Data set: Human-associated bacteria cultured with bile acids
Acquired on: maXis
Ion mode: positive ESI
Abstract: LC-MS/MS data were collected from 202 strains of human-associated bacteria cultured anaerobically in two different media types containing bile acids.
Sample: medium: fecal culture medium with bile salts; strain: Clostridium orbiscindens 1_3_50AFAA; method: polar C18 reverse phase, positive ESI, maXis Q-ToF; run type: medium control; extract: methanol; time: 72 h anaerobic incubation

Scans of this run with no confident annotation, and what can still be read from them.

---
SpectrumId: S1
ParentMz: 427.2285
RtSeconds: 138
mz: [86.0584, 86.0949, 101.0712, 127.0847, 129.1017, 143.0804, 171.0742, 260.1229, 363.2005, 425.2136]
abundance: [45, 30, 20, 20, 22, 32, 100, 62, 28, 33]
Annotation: Small ions: 101.0712 C4H9N2O+.

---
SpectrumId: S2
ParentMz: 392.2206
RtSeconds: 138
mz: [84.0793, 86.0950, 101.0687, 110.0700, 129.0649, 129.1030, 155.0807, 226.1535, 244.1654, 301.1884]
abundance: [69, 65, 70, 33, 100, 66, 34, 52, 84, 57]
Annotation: Small ions: 129.1030 C6H13N2O+, 129.0649 C5H9N2O2+.

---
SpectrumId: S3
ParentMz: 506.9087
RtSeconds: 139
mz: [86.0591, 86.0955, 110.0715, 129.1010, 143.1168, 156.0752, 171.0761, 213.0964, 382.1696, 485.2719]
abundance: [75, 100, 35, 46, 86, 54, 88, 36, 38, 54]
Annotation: Small ions: 171.0761 C7H11N2O3+, 86.0955 C5H12N+, 86.0591 C4H8NO+. Often a marker: 86.0955 (leucine or isoleucine immonium); isomers are possible.

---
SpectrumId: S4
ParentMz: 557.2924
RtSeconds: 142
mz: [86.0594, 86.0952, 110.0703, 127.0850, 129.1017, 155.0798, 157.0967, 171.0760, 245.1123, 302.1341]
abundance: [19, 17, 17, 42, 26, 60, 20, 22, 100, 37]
annotation: ["C4H8NO+", null, "C5H8N3+", null, "C6H13N2O+", "C5H9N5O+•", "C7H13N2O2+", "C7H11N2O3+", "C10H17N2O5+", "C12H20N3O6+"]
Annotation: C24H41N6O9+; most likely C24H40N6O9 as [M+H]+. No structure assigned.
Candidates for C24H40N6O9 [M+H]+, with the chance of each: CC(C)C(NC(=O)CN)C(=O)NC(C(=O)NCC(=O)N1CCCC1C(=O)NC(CCC(=O)O)C(=O)O)C(C)C (in silico), p=0.15; something else, p=0.85

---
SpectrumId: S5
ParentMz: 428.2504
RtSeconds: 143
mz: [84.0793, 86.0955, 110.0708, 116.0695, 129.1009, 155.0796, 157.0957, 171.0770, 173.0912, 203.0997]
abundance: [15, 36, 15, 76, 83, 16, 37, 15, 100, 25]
annotation: [null, "C5H12N+", "C5H8N3+", null, null, "C5H9N5O+•", null, "C7H11N2O3+", "C7H13N2O3+", null]
Annotation: C19H34N5O6+; most likely C19H33N5O6 as [M+H]+. No structure assigned.
Candidates for C19H33N5O6 [M+H]+, with the chance of each: CC(C)C(NC(=O)CN)C(=O)NC(C(=O)NCC(=O)N1CCCC1C(=O)O)C(C)C (in silico), p=0.10; something else, p=0.90

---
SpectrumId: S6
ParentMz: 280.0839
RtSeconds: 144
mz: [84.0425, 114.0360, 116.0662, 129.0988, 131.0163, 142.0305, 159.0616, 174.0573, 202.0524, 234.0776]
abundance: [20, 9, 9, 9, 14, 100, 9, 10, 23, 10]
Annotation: Mass differences fit CH2O2 to 234.0776.

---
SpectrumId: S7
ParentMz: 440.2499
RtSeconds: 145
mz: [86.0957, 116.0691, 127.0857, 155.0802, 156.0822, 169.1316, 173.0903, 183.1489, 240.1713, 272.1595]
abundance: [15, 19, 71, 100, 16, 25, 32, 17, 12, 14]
annotation: ["C5H12N+", null, "C6H11N2O+", "C5H9N5O+•", null, null, null, "C10H19N2O+", "C12H22N3O2+", "C12H22N3O4+"]
Annotation: Tentatively CC(C)CC(NC(=O)C1CCCN1C(=O)CN)C(=O)NCC(=O)N1CCCC1C(=O)O or a related isomer (C20H33N5O6, [M+H]+). Class: Polypeptides.
Candidates for C20H33N5O6 [M+H]+, with the chance of each: CC(C)CC(NC(=O)C1CCCN1C(=O)CN)C(=O)NCC(=O)N1CCCC1C(=O)O, p=0.39; CCC(C)C(NC(=O)C1CCCN1C(=O)CN)C(=O)NCC(=O)N1CCCC1C(=O)O, p=0.15; something else, p=0.46

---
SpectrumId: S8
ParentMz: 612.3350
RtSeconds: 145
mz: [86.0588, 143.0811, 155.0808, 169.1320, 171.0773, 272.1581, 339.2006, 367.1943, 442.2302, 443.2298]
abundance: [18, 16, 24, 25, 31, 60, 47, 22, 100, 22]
annotation: [null, "C6H11N2O2+", "C7H11N2O2+", null, "C7H11N2O3+", "C10H20N6O3+•", null, null, "C19H32N5O7+", null]
Annotation: Tentative composition C27H46N7O9+.

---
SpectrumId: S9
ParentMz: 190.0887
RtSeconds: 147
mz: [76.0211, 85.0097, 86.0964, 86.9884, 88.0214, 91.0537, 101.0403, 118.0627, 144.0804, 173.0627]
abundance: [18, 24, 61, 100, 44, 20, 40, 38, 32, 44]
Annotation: Tentative composition C8H16NO2S+. The call may need more than this one scan. Much of the strong signal is not assigned to this ion.

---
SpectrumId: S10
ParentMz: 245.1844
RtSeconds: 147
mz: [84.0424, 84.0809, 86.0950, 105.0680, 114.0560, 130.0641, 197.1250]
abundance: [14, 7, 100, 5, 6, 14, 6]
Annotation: Ion formula C12H25N2O3+; adduct and structure open. A better scan would help confirm this.

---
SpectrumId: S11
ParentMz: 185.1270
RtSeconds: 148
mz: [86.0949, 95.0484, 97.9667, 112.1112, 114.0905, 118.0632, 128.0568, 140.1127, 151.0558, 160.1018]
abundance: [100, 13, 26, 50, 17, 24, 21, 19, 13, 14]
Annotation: Small ions: 112.1112 C7H14N+.

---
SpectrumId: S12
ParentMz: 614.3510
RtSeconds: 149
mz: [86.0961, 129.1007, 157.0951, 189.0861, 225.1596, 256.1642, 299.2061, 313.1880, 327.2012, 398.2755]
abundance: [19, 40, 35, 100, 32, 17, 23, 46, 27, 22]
annotation: ["C5H12N+", null, null, "C7H13N2O4+", "C12H21N2O2+", null, null, "C14H25N4O4+", null, null]
Annotation: C27H48N7O9+; most likely C27H47N7O9 as [M+H]+. No structure assigned.

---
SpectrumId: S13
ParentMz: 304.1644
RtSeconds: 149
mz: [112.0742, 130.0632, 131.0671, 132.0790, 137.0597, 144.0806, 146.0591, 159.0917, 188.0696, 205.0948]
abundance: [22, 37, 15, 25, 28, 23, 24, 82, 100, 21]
annotation: [null, null, null, null, "C8H9O2+", "C10H10N+", "C9H8NO+", "C10H11N2+", "C11H10NO2+", null]
Annotation: Tentatively tryptophylvaline, CC(C)C(NC(=O)C(N)Cc1c[nH]c2ccccc12)C(=O)O or a related isomer (C16H21N3O3, [M+H]+). Class: Carboxylic acids and derivatives. A better scan would help confirm this.
Candidates for C16H21N3O3 [M+H]+, with the chance of each: tryptophylvaline, CC(C)C(NC(=O)C(N)Cc1c[nH]c2ccccc12)C(=O)O, p=0.63; something else, p=0.37

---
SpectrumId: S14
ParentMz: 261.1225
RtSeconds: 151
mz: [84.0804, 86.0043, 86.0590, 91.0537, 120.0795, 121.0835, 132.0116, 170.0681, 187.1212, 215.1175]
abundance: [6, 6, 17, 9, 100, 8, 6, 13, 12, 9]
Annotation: Ion formula C14H17N2O3+; adduct and structure open.

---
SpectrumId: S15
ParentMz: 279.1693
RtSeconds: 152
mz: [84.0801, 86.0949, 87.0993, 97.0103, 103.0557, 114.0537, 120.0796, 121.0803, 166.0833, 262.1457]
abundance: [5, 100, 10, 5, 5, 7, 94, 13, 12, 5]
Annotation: Ion formula C15H23N2O3+; adduct and structure open. A better scan would help confirm this. Much of the strong signal is not assigned to this ion.

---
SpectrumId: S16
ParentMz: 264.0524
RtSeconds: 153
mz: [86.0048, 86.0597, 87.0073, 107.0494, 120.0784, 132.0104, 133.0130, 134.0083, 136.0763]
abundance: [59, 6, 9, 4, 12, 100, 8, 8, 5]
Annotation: Mass differences fit C5H8O4 to 132.0104. Small ions: 86.0597 C4H8NO+.

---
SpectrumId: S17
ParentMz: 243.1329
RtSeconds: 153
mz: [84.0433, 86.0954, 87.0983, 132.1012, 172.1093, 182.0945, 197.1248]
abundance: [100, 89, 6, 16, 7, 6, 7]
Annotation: Tentative composition C11H19N2O4+. A better scan would help confirm this.

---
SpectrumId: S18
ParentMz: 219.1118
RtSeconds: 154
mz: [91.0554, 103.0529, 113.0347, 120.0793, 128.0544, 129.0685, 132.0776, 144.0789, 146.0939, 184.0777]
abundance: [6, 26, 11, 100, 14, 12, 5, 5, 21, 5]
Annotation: Ion formula C12H15N2O2+; adduct and structure open. A better scan would help confirm this.

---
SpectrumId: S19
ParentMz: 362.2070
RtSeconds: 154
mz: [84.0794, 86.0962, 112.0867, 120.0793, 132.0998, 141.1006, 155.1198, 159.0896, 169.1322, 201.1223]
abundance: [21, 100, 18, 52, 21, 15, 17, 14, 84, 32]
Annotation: Tentative composition C19H28N3O4+.

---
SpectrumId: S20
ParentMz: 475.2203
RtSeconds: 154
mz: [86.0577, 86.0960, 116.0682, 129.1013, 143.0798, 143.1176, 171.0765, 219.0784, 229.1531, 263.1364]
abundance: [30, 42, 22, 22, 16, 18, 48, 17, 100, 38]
annotation: [null, "C5H12N+", null, "C6H13N2O+", null, "C7H15N2O+", "C7H11N2O3+", null, null, null]
Annotation: C20H35N4O7S+; most likely C20H34N4O7S as [M+H]+. No structure assigned. A better scan would help confirm this.
Candidates for C20H34N4O7S [M+H]+, with the chance of each: CCC(C)C(NC(=O)C1CCCN1C(=O)C(CCSC)NC(=O)C(N)CC(=O)O)C(=O)O (in silico), p=0.08; CSCCC(NC(=O)C(N)CC(=O)O)C(=O)N1CCCC1C(=O)NC(CC(C)C)C(=O)O (in silico), p=0.03; something else, p=0.89

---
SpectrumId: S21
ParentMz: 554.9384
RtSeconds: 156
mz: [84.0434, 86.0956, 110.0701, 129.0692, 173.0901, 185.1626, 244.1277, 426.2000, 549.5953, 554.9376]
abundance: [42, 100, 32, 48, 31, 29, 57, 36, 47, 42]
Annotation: Small ions: 129.0692 C10H9+, 86.0956 C5H12N+. Often a marker: 86.0956 (leucine or isoleucine immonium); isomers are possible.

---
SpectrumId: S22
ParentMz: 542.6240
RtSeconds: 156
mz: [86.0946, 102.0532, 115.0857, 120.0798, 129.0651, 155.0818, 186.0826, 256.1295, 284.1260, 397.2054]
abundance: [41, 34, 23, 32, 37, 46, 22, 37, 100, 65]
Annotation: Small ions: 129.0651 C5H9N2O2+, 115.0857 C5H11N2O+.

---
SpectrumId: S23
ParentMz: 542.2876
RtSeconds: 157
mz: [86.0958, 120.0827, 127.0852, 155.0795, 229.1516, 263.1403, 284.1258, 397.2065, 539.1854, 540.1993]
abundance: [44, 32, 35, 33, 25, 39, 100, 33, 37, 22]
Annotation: Small ions: 86.0958 C5H12N+. Often a marker: 86.0958 (leucine or isoleucine immonium); isomers are possible.

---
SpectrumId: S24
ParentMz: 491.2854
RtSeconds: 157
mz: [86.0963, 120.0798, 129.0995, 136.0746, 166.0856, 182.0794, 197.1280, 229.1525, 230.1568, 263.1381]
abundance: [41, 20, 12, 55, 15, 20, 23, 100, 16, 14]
annotation: ["C5H12N+", "C8H10N+", null, "C6H8N4+•", "C9H12NO2+", null, "C10H17N2O2+", null, null, "C14H19N2O3+"]
Annotation: Tentative composition C25H39N4O6+.
Candidates for C25H38N4O6 [M+H]+, with the chance of each: tyrosyl-l-valyl-l-prolyl-l-leucine, CC(C)CC(NC(=O)C1CCCN1C(=O)C(NC(=O)C(N)Cc1ccc(O)cc1)C(C)C)C(=O)O, p=0.23; something else, p=0.77

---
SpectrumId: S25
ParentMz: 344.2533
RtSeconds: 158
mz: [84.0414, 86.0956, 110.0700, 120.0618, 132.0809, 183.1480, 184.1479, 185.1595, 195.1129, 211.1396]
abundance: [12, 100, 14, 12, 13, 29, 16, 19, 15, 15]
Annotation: Tentative composition C17H34N3O4+. A better scan would help confirm this.

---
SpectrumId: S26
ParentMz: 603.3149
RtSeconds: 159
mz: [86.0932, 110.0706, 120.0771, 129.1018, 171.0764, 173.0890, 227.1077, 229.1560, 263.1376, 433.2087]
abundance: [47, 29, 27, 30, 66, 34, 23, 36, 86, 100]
annotation: [null, "C5H8N3+", "C3H10N3O2+", "C6H13N2O+", "C7H11N2O3+", null, "C15H15O2+", "C11H21N2O3+", null, "C21H29N4O6+"]
Annotation: C29H43N6O8+; most likely C29H42N6O8 as [M+H]+. No structure assigned. Class: Carboxylic acids and derivatives. A better scan would help confirm this.

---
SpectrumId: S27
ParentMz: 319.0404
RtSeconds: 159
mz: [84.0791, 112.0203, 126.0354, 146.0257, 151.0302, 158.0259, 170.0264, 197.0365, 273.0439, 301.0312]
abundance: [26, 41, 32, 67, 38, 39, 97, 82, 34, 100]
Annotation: Tentative composition C11H15N2O5S2+. A better scan would help confirm this.

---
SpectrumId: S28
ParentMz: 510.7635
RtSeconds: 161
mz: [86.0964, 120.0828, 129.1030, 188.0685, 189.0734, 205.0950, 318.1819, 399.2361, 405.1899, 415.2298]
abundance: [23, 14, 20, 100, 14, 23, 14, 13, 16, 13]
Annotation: Small ions: 129.1030 C6H13N2O+, 86.0964 C5H12N+. Often a marker: 86.0964 (leucine or isoleucine immonium); isomers are possible.

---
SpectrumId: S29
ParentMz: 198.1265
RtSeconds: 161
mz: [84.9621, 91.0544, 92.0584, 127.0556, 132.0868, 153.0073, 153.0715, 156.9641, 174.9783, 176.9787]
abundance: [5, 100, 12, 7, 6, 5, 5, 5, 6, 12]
annotation: [null, "C7H7+", null, null, null, null, null, null, null, null]
Annotation: Ion formula C14H16N+; adduct and structure open. A better scan would help confirm this.

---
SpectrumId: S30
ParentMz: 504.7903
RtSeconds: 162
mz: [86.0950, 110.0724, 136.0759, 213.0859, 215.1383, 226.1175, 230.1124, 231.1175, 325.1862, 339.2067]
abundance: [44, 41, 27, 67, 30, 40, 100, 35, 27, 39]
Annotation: Small ions: 136.0759 C8H10NO+. Often a marker: 136.0759 (tyrosine immonium); isomers are possible.

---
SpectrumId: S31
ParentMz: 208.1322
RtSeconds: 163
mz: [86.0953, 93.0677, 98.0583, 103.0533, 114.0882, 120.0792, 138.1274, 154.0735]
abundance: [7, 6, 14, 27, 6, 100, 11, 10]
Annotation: Ion formula C12H18NO2+; adduct and structure open. A better scan would help confirm this. Much of the strong signal is not assigned to this ion.

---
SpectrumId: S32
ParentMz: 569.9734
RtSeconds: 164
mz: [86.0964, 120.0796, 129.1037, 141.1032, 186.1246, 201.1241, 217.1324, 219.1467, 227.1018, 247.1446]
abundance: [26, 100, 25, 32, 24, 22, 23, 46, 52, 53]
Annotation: Small ions: 86.0964 C5H12N+. Often a marker: 86.0964 (leucine or isoleucine immonium); isomers are possible.

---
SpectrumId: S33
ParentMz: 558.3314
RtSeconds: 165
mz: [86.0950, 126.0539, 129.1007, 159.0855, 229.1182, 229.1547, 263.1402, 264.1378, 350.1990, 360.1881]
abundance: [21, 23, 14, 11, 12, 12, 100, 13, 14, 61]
annotation: [null, "C4H6N4O+•", null, null, "C10H17N2O4+", "C11H21N2O3+", "C14H19N2O3+", "C18H18NO+", null, "C14H26N5O6+"]
Annotation: C29H44N5O6+; most likely C29H43N5O6 as [M+H]+. No structure assigned. A better scan would help confirm this.
Candidates for C29H43N5O6 [M+H]+, with the chance of each: CC(C)C(N)C(=O)NC(C(=O)N1CCCC1C(=O)N1CCCC1C(=O)NC(Cc1ccccc1)C(=O)O)C(C)C, p=0.36; something else, p=0.64

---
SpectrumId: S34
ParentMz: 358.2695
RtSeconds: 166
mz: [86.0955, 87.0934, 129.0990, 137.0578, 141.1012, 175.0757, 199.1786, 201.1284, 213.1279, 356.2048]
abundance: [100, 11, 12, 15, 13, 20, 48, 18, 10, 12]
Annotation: Ion formula C18H36N3O4+; adduct and structure open. A better scan would help confirm this.
